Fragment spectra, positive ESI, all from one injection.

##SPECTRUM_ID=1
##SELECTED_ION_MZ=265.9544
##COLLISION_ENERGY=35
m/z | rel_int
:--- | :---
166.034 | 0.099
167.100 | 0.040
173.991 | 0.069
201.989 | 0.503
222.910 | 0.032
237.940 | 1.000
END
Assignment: Likely inorganic or metal-containing ion. A better scan would help confirm this. It comes off at 56.3 min.

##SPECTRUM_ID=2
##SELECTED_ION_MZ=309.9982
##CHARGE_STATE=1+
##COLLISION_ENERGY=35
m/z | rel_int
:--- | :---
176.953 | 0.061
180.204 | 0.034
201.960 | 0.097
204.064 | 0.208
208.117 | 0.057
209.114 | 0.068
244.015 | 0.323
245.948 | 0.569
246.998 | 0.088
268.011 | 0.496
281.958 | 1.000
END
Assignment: Likely inorganic or metal-containing ion. A better scan would help confirm this. It comes off at 56.3 min.

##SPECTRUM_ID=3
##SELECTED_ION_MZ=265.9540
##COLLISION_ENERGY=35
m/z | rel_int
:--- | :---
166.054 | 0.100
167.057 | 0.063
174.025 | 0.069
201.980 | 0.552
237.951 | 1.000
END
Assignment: Likely inorganic or metal-containing ion. A better scan would help confirm this. It comes off at 56.3 min.

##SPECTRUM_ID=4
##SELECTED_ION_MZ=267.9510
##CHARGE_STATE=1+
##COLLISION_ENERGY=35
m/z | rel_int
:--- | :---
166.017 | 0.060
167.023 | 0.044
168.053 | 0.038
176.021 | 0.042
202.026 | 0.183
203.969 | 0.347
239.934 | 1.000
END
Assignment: Likely inorganic or metal-containing ion. A better scan would help confirm this. It comes off at 56.3 min.

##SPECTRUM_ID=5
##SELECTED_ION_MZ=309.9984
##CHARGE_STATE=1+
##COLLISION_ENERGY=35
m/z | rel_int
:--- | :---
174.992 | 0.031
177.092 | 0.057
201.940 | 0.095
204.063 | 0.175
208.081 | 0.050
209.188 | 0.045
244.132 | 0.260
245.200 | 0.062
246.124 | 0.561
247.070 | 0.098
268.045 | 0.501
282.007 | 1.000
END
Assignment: Likely inorganic or metal-containing ion. A better scan would help confirm this. It comes off at 56.3 min.

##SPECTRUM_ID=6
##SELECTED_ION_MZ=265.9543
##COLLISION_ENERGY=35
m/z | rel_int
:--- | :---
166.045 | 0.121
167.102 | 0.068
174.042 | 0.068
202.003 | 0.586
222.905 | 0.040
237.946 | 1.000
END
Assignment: Likely inorganic or metal-containing ion. A better scan would help confirm this. It comes off at 56.3 min.

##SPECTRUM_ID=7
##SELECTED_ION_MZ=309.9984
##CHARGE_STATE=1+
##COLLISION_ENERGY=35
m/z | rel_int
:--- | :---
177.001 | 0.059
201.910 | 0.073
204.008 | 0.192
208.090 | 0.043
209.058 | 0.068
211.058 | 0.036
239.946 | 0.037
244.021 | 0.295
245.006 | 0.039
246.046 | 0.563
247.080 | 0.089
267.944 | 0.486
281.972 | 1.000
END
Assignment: Likely inorganic or metal-containing ion. A better scan would help confirm this. It comes off at 56.3 min.

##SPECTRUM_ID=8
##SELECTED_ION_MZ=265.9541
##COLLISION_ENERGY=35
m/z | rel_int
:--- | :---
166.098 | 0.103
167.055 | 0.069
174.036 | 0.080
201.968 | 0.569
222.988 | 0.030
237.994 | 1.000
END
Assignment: Likely inorganic or metal-containing ion. A better scan would help confirm this. It comes off at 56.4 min.

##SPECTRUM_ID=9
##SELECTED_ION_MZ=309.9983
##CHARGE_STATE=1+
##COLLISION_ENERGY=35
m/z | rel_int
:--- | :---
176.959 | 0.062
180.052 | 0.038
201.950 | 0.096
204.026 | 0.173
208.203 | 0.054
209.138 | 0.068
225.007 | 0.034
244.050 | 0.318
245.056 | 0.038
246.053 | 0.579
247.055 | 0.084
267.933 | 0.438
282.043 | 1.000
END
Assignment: Likely inorganic or metal-containing ion. A better scan would help confirm this. It comes off at 56.4 min.

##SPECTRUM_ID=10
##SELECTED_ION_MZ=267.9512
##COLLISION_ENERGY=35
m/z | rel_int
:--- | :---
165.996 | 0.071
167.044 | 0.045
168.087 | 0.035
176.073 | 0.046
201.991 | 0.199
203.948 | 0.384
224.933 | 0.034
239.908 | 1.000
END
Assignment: Likely inorganic or metal-containing ion. A better scan would help confirm this. It comes off at 56.4 min.

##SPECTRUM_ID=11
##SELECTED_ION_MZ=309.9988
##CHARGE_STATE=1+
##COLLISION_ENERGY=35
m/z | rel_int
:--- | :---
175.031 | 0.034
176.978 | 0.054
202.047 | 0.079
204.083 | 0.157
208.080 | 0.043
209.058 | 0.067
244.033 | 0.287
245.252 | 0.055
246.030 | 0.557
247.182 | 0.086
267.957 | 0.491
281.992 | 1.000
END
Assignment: Likely inorganic or metal-containing ion. A better scan would help confirm this. It comes off at 56.4 min.

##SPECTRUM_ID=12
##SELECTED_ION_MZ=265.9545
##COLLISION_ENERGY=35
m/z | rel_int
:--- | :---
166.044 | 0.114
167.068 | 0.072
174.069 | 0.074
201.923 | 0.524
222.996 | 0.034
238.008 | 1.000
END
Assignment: Likely inorganic or metal-containing ion. A better scan would help confirm this. It comes off at 56.4 min.

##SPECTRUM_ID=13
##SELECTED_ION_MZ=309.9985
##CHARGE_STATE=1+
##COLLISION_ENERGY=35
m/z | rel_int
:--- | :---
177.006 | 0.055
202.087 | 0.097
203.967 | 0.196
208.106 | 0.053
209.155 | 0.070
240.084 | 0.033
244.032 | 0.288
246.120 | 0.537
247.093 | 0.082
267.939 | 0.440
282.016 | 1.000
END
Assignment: Likely inorganic or metal-containing ion. A better scan would help confirm this. It comes off at 56.4 min.

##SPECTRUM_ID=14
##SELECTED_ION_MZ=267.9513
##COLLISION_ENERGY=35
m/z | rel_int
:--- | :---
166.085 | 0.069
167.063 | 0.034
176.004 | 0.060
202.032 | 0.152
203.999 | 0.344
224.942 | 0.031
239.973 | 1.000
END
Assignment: Likely inorganic or metal-containing ion. A better scan would help confirm this. It comes off at 56.4 min.

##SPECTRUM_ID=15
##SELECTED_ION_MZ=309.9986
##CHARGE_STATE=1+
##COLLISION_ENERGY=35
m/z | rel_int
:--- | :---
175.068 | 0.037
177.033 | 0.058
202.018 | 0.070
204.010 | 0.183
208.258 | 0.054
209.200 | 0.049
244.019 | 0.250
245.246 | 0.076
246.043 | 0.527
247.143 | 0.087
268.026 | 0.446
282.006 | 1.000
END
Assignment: Likely inorganic or metal-containing ion. A better scan would help confirm this. It comes off at 56.5 min.

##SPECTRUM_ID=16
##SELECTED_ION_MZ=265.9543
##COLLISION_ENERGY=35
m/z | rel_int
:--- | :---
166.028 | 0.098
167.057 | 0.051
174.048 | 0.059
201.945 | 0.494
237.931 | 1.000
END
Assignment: Likely inorganic or metal-containing ion. It comes off at 56.5 min.

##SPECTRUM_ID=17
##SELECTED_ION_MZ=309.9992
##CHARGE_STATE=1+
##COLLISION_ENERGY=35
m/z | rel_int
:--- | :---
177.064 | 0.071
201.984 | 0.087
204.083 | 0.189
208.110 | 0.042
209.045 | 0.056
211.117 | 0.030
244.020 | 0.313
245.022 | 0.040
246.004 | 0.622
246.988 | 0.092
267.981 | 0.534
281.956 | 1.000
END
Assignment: Likely inorganic or metal-containing ion. A better scan would help confirm this. It comes off at 56.5 min.

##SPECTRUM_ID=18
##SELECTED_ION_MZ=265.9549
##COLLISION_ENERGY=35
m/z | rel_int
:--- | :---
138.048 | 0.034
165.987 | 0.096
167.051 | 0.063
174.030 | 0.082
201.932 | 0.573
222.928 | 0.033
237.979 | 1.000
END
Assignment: Likely inorganic or metal-containing ion. A better scan would help confirm this. It comes off at 56.5 min.

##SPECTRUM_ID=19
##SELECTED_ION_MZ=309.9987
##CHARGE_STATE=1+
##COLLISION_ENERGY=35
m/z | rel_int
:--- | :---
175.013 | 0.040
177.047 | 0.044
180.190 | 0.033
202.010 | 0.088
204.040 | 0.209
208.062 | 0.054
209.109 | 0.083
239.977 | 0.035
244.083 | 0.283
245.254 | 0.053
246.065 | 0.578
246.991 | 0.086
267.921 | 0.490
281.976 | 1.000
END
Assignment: Likely inorganic or metal-containing ion. A better scan would help confirm this. It comes off at 56.5 min.

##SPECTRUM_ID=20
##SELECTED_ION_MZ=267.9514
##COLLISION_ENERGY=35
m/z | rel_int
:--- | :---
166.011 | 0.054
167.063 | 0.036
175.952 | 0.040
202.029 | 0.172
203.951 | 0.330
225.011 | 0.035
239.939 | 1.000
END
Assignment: Likely inorganic or metal-containing ion. A better scan would help confirm this. It comes off at 56.5 min.

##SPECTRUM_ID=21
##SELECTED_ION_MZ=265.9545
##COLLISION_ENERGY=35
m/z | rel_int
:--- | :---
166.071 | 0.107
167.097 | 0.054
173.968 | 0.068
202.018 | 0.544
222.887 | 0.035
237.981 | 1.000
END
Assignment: Likely inorganic or metal-containing ion. A better scan would help confirm this. It comes off at 56.5 min.

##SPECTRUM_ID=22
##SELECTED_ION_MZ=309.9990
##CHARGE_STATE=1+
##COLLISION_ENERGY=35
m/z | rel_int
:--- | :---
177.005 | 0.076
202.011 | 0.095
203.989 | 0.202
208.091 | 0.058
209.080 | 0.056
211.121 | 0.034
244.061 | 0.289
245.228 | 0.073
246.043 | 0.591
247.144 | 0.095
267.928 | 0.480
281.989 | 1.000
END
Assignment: Likely inorganic or metal-containing ion. A better scan would help confirm this. It comes off at 56.5 min.

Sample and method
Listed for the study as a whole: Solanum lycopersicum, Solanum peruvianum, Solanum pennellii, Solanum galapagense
MS platform: LTQ-FT (Thermo Fisher Scientific)
Run details: tissue: fruit; organism: Solanum pennellii; cultivar: LA0716
Project: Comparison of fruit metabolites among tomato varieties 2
